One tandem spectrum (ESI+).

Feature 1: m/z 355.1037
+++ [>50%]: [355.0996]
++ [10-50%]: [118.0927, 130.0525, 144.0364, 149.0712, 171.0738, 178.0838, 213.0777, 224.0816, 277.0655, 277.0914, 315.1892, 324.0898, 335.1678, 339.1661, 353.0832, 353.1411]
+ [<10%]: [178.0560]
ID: Unassigned. tR 37 s.
